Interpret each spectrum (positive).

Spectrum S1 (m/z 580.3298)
main peaks (over 20%):
140.0515 [C7H10NS+] / 171.0937 [C8H15N2S+] / 197.0729 [C9H13N2OS+] / 250.1582 [C18H20N+] / 268.1469 / 285.1944 [C18H25N2O+] / 296.1406
other peaks (up to 20%):
172.0991 / 198.0758 / 251.1608 / 269.1500 / 270.1440 / 286.1972 / 297.1439 / 375.2048 / 392.2322 / 410.2415 / 411.2440
Assignment: [M+H]+ of C32H45N5O3S; a weak lead is CC(C)c1nc(CN(C)C(=O)NC(C(=O)NC(Cc2ccccc2)CC(O)C(N)Cc2ccccc2)C(C)C)cs1 or something close to it. Likely class: Carboxylic acids and derivatives. (p = 0.52). RT = 6.0 min.
Structure candidates for C32H45N5O3S [M+H]+, most likely first: CC(C)c1nc(CN(C)C(=O)NC(C(=O)NC(Cc2ccccc2)CC(O)C(N)Cc2ccccc2)C(C)C)cs1 0.46; none of these 0.54

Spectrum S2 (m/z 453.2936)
main peaks (over 20%):
366.2558 [C19H37NNaO4+ (C3H5NO2 lost)] / 453.2911 [precursor]
other peaks (up to 20%):
128.0301 [C3H7NNaO3+] / 140.0679 [C5H11NNaO2+] / 367.2599 / 398.3197 / 405.3025 / 435.2848 / 451.3058
Assignment: C22H42N2NaO6+; most likely C22H42N2O6 as [M+Na]+. No structure assigned. A better scan would help confirm this. (p = 0.87). RT = 6.4 min.
Structure candidates for C22H42N2O6 [M+Na]+, most likely first: N-3-hydroxy-13-methyl-hexadecanoyl glycyl-serine, CC(C)CCCCCCCCCCCC(O)CC(=O)NCC(=O)NC(CO)C(=O)O 0.30; CCCCCCCCCCCCCCC(O)CC(=O)NCC(=O)NC(CO)C(=O)O (in silico) 0.04; none of these 0.66

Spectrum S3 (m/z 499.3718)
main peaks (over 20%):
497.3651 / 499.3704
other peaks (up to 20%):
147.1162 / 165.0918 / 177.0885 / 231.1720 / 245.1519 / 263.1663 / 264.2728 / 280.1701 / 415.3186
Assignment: Ion formula probably C30H52NaO4+. A better scan would help confirm this. RT = 6.5 min

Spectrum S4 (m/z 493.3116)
main peaks (over 20%):
493.3116 [precursor]
other peaks (up to 20%):
95.0851 [C7H11+] / 131.0848 [C10H11+] / 143.0760 / 165.0871 [C8H14NaO2+] / 235.1479 / 342.8428 / 475.2954 [C26H44NaO6+ (H2O lost)]
Assignment: [M+Na]+ of C26H46O7; best candidate, uncertain: CC(C)(C)CC(C)(C)c1ccc(OCCOCCOCCOCCOCCOCCO)cc1. Another ion of the same compound would help confirm this. (p = 0.61). RT = 6.6 min

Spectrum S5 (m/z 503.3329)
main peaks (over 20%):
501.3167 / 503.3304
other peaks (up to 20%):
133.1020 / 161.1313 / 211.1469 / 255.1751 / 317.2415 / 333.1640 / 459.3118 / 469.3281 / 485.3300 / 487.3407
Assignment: Ion formula probably C28H48NaO6+. A better scan would help confirm this. RT = 7.1 min

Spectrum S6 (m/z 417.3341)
main peaks (over 20%):
137.0584 [C8H9O2+]
other peaks (up to 20%):
109.0994 / 138.0632 / 163.0723 / 177.0893 [C11H13O2+] / 189.0903 [C12H13O2+] / 191.1030 / 207.1001 [C12H15O3+] / 217.1196 / 337.2057 / 417.3372 [precursor]
Assignment: Ion formula probably C27H45O3+. (p = 0.88). RT = 7.1 min

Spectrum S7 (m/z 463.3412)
main peaks (over 20%):
165.0892 [C10H13O2+] / 337.2022 / 355.2161
other peaks (up to 20%):
95.0869 / 133.1005 [C10H13+] / 135.1166 [C10H15+] / 137.0951 [C9H13O+] / 147.0748 / 149.0973 / 151.0723 / 166.0936 / 177.0892 [C11H13O2+] / 191.1048 [C12H15O2+] / 205.1199 [C13H17O2+] / 205.1923 [C15H25+] / 327.2232 / 356.2180 / 461.3178
Assignment: Ion formula probably C28H47O5+. (p = 0.80). RT = 7.2 min

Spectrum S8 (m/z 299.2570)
main peaks (over 20%):
67.0531 [C5H7+] / 71.0853 [C5H11+] / 79.0534 [C6H7+] / 81.0687 [C6H9+] / 83.0840 [C6H11+] / 95.0844 [C7H11+] / 97.0995 [C7H13+] / 107.0840 [C8H11+] / 109.1005 [C8H13+] / 123.1156 [C9H15+] / 133.0997 [C10H13+] / 141.1260 [C9H17O+] / 235.2420
other peaks (up to 20%):
91.0531 [C7H7+] / 105.0688 [C8H9+] / 119.0844 [C9H11+] / 121.0997 [C9H13+] / 147.1146 [C11H15+]
Assignment: [M+H]+ of C18H34O3; best candidate, uncertain: 10-Oxooctadecanoic acid, CCCCCCCCC(=O)CCCCCCCCC(=O)O. Likely class: Fatty Acyls. (p = 0.65). RT = 7.2 min.
Structure candidates for C18H34O3 [M+H]+, most likely first: 10-Oxooctadecanoic acid, CCCCCCCCC(=O)CCCCCCCCC(=O)O 0.65; none of these 0.35

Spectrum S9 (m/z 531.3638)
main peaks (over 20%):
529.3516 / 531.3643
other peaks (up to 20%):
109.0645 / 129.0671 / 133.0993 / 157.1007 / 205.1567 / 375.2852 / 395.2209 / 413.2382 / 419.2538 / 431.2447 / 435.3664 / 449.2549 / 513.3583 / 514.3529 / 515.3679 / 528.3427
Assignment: Ion formula probably C30H52NaO6+. RT = 7.3 min

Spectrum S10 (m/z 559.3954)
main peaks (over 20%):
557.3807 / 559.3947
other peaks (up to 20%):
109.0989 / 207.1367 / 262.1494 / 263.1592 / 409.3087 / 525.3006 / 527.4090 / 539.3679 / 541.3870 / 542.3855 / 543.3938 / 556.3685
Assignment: Ion formula probably C32H56NaO6+. A better scan would help confirm this. RT = 7.3 min

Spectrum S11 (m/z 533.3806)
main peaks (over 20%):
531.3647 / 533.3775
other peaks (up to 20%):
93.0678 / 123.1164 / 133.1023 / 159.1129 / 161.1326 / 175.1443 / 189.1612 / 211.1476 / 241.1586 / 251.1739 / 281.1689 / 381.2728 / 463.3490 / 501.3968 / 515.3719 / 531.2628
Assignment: Ion formula probably C30H54NaO6+. A better scan would help confirm this. RT = 7.6 min

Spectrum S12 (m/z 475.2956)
main peaks (over 20%):
251.0444 [C12H12O4P+] / 307.1083 [C16H20O4P+] / 308.1119 / 363.1709 [C20H28O4P+] / 364.1708
other peaks (up to 20%):
145.0994 / 159.1149 / 175.0158 / 201.1306 / 229.1583 [C16H21O+] / 252.0473 / 365.1807 / 419.2350
Assignment: C28H44O4P+; most likely C28H43O4P as [M+H]+. No structure assigned. Likely class: Organic phosphoric acids and derivatives. (p = 0.90). RT = 7.8 min.
Structure candidates for C28H43O4P [M+H]+, most likely first: bis(2,4-ditert-butylphenyl) hydrogen phosphate, CC(C)(C)c1ccc(OP(=O)(O)Oc2ccc(C(C)(C)C)cc2C(C)(C)C)c(C(C)(C)C)c1 0.30; bis(2,6-ditert-butylphenyl) hydrogen phosphate, CC(C)(C)c1cccc(C(C)(C)C)c1OP(=O)(O)Oc1c(C(C)(C)C)cccc1C(C)(C)C 0.07; CC(C)(C)CC(C)(C)c1ccc(OP(=O)(O)Oc2ccc(C(C)(C)CC(C)(C)C)cc2)cc1 0.04; bis(3,5-ditert-butylphenyl) hydrogen phosphate, CC(C)(C)c1cc(OP(=O)(O)Oc2cc(C(C)(C)C)cc(C(C)(C)C)c2)cc(C(C)(C)C)c1 0.03; none of these 0.56

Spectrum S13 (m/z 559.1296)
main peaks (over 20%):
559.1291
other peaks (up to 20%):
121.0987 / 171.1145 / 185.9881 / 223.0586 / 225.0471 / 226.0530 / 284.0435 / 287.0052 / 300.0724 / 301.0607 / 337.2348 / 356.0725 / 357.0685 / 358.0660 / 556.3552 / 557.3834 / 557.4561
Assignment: Reads as siloxane background ion. A better scan would help confirm this. (p = 0.93). RT = 8.2 min

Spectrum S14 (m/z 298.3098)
main peaks (over 20%):
298.3092 [precursor]
other peaks (up to 20%):
88.0751 [C4H10NO+] / 102.0895 [C5H12NO+] / 184.8858
Assignment: C19H40NO+; most likely C19H39NO as [M+H]+. No structure assigned. (p = 0.82). RT = 8.6 min.
Structure candidates for C19H39NO [M+H]+, most likely first: N-methyloctadecanamide, CCCCCCCCCCCCCCCCCC(=O)NC 0.10; N-heptadecylacetamide, CCCCCCCCCCCCCCCCCNC(C)=O 0.06; none of these 0.84

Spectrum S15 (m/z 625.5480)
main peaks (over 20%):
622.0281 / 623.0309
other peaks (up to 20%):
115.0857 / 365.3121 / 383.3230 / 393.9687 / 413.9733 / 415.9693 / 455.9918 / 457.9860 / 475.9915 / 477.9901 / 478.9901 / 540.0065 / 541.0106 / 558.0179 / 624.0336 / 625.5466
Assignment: Composition C37H73N2O5+; not identified further. Much of the strong signal is not assigned to this ion. RT = 9.2 min

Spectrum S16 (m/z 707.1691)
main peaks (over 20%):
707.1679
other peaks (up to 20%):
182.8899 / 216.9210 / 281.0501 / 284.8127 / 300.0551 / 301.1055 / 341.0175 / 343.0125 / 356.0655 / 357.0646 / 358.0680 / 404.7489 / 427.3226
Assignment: Reads as siloxane background ion. A better scan would help confirm this. (p = 0.93). RT = 9.3 min

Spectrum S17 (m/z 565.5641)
main peaks (over 20%):
282.2787 / 299.3035 [C18H39N2O+] / 310.3092 [C20H40NO+] / 311.3137 / 327.3354 [C20H43N2O+]
other peaks (up to 20%):
184.8858 / 281.2925 [C18H37N2+] / 283.2797 / 284.2844 / 284.8085 / 300.3048 / 309.3254 [C20H41N2+] / 312.3165 / 328.3410 / 547.5529 / 565.5660 [precursor]
Assignment: [M+H]+ of C36H72N2O2; probably N-[2-(hexadecanoylamino)ethyl]octadecanamide, CCCCCCCCCCCCCCCCCC(=O)NCCNC(=O)CCCCCCCCCCCCCCC or a near isomer. Likely class: Fatty Acyls. (p = 0.73). RT = 9.5 min.
Structure candidates for C36H72N2O2 [M+H]+, most likely first: N-[2-(hexadecanoylamino)ethyl]octadecanamide, CCCCCCCCCCCCCCCCCC(=O)NCCNC(=O)CCCCCCCCCCCCCCC 0.73; none of these 0.27

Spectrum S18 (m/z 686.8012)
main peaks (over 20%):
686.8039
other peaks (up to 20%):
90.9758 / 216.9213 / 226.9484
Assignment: Reads as inorganic or metal-containing ion. (p = 0.80). RT = 10.6 min

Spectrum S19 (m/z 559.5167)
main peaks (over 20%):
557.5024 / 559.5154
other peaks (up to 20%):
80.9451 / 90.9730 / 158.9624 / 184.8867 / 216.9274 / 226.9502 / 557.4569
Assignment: Reads as inorganic or metal-containing ion. A better scan would help confirm this. (p = 0.72). RT = 11.0 min

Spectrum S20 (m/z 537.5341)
main peaks (over 20%):
282.2787 [C18H36NO+] / 299.3047 [C18H39N2O+]
other peaks (up to 20%):
281.2938 [C18H37N2+] / 283.2821 / 300.3084 / 537.5367 [precursor]
Assignment: [M+H]+ of C34H68N2O2; a weak lead is N-[2-(hexadecanoylamino)ethyl]hexadecanamide, CCCCCCCCCCCCCCCC(=O)NCCNC(=O)CCCCCCCCCCCCCCC or something close to it. Likely class: Fatty Acyls. (p = 0.68). RT = 11.3 min.
Structure candidates for C34H68N2O2 [M+H]+, most likely first: N-[2-(hexadecanoylamino)ethyl]hexadecanamide, CCCCCCCCCCCCCCCC(=O)NCCNC(=O)CCCCCCCCCCCCCCC 0.68; none of these 0.32

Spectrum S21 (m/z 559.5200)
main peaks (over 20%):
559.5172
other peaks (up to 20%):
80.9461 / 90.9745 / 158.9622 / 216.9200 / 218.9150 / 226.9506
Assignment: Reads as inorganic or metal-containing ion. (p = 0.80). RT = 11.9 min

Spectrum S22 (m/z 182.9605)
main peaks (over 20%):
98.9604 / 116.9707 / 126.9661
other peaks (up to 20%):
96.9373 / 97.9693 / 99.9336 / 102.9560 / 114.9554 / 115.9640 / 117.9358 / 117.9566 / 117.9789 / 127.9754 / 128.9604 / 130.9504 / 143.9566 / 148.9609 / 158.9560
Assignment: Reads as inorganic or metal-containing ion. (p = 0.80). RT = 12.2 min

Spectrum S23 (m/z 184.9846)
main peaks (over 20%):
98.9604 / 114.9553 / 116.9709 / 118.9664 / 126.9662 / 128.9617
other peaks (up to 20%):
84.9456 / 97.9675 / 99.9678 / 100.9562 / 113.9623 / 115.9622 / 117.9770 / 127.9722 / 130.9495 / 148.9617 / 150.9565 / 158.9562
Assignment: Reads as inorganic or metal-containing ion. (p = 0.80). RT = 12.2 min

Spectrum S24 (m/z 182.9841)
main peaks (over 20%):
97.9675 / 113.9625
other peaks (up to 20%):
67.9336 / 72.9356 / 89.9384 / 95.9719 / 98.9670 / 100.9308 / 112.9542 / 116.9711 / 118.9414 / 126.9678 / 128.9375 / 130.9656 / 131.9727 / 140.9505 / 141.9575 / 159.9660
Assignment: Reads as inorganic or metal-containing ion. (p = 0.80). RT = 12.4 min

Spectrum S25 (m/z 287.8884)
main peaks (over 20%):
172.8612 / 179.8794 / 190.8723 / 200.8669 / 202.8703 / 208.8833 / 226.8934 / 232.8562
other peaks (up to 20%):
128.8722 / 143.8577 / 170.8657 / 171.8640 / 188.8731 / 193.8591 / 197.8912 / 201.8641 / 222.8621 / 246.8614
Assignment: Reads as inorganic or metal-containing ion. (p = 0.80). RT = 12.4 min

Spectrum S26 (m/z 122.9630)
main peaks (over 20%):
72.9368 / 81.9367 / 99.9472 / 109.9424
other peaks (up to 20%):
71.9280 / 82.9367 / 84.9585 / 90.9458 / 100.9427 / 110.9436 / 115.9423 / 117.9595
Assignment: Reads as inorganic or metal-containing ion. (p = 0.80). RT = 12.4 min

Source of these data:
Source: Homo sapiens
Mass spectrometer: maXis
Preparation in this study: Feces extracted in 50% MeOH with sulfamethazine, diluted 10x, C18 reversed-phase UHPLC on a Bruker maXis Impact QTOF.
Sample: clinical group: HIV infection with opioid and methamphetamine addiction; material: feces; method: C18 RP-UHPLC, Bruker maXis Impact; extract: 50% methanol; treatment: no buffer
Study: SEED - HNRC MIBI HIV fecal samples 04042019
Tags: CMI, SEED, HIV, fecal, Human
MassIVE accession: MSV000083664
